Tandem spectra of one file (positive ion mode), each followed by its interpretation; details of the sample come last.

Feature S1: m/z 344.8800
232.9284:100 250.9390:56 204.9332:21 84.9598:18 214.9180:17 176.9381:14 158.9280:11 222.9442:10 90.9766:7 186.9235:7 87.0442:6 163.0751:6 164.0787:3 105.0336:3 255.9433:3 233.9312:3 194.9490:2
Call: Reads as inorganic or metal-containing ion. Confidence 0.80. Elutes at 7.8 min.

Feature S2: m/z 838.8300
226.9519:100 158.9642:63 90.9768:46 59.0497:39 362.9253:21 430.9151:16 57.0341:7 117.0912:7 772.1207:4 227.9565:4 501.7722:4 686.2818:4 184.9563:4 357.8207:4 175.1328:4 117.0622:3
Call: Small ions: 59.0497 C3H7O+, 57.0341 C3H5O+. Elutes at 7.3 min.

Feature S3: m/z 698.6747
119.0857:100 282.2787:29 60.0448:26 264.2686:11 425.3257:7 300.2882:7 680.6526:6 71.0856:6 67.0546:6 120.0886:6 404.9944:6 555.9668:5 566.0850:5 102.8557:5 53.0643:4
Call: Small ions: 119.0857 C9H11+, 71.0856 C5H11+, 67.0546 C5H7+, 60.0448 C2H6NO+. Elutes at 6.1 min.

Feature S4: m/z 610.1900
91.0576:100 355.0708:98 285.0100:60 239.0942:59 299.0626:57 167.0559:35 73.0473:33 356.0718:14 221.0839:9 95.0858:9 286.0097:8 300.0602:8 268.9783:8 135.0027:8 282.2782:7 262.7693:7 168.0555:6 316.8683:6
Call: Reads as siloxane background ion. Confidence 0.95. Elutes at 6.7 min.

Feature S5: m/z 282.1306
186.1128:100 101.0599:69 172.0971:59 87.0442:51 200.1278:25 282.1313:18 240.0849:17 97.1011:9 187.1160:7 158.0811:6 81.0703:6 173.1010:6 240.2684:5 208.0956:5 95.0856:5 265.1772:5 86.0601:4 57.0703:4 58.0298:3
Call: Neutral losses: C3H6 to 240.0849. Small ions: 97.1011 C7H13+, 87.0442 C4H7O2+, 81.0703 C6H9+. Elutes at 7.5 min.

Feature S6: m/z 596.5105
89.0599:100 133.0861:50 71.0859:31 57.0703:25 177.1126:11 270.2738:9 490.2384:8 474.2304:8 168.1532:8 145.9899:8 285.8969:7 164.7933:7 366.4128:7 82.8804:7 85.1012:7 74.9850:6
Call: Likely formula C32H66O8 ([M+NH4]+, ion C32H70NO8+). Confidence 0.81. Elutes at 5.7 min.
Structure candidates for C32H66O8 [M+NH4]+, most likely first: 0.49 CCCCCCCCCCCCCCCCCCOCCOCCOCCOCCOCCOCCOCCO; 0.51 something else
Assigned peaks: 85.1012 C6H13+; 71.0859 C5H11+; 57.0703 C4H9+

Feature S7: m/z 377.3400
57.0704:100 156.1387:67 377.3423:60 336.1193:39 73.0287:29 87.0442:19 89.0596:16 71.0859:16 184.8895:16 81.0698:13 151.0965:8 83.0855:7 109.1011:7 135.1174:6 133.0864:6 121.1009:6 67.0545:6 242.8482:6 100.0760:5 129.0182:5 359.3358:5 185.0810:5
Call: Small ions: 135.1174 C10H15+, 121.1009 C9H13+, 109.1011 C8H13+, 89.0596 C4H9O2+, 87.0442 C4H7O2+, 83.0855 C6H11+, 81.0698 C6H9+, 73.0287 C3H5O2+, 71.0859 C5H11+, 67.0545 C5H7+, 57.0704 C4H9+. Elutes at 5.5 min.

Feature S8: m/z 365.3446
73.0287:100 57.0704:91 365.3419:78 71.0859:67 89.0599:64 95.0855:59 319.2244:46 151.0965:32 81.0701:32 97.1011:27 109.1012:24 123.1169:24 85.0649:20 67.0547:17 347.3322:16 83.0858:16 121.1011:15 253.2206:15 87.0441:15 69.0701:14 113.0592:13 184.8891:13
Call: Small ions: 123.1169 C9H15+, 121.1011 C9H13+, 109.1012 C8H13+, 97.1011 C7H13+, 95.0855 C7H11+, 89.0599 C4H9O2+, 87.0441 C4H7O2+, 83.0858 C6H11+, 81.0701 C6H9+, 73.0287 C3H5O2+, 71.0859 C5H11+, 69.0701 C5H9+, 67.0547 C5H7+, 57.0704 C4H9+. Elutes at 5.6 min.

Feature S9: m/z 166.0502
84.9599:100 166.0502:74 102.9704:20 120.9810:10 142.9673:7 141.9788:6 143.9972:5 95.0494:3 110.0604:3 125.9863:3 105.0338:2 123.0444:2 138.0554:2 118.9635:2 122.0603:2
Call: Probably not a sample metabolite as such: calcium adduct ion, CaC2H12N3O3+. Confidence 0.59. Elutes at 8.7 min.

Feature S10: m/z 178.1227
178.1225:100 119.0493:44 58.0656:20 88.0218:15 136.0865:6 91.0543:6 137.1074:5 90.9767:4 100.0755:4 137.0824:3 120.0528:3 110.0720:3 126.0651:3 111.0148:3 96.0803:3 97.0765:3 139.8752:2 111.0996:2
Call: Composition C11H16NO+; not identified further. This scan alone may not settle the call. Confidence 0.98. Elutes at 7.0 min.
Structure candidates for C11H16NO [M]+, most likely first: 0.41 trimethyl(phenacyl)azanium, C[N+](C)(C)CC(=O)c1ccccc1; 0.06 (4-formylphenyl)methyl-trimethylazanium, C[N+](C)(C)Cc1ccc(C=O)cc1; 0.04 trimethyl-(2-oxo-1-phenylethyl)azanium, C[N+](C)(C)C(C=O)c1ccccc1; 0.49 something else
Assigned peaks: 178.1225 precursor; 119.0493 C8H7O+; 100.0755 C5H10NO+; 96.0803 C6H10N+; 91.0543 C7H7+; 58.0656 C3H8N+

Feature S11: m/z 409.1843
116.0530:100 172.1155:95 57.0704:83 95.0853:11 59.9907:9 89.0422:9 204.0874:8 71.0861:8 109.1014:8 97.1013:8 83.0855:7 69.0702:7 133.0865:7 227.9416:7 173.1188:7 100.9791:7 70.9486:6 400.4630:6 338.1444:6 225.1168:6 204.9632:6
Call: Small ions: 109.1014 C8H13+, 97.1013 C7H13+, 95.0853 C7H11+, 83.0855 C6H11+, 71.0861 C5H11+, 69.0702 C5H9+, 57.0704 C4H9+. Elutes at 6.0 min.

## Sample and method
Organism: Homo sapiens
MS platform: Q Exactive
Extract: ethanol-water (9:1)
Method: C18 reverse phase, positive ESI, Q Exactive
Run type: standard
Repository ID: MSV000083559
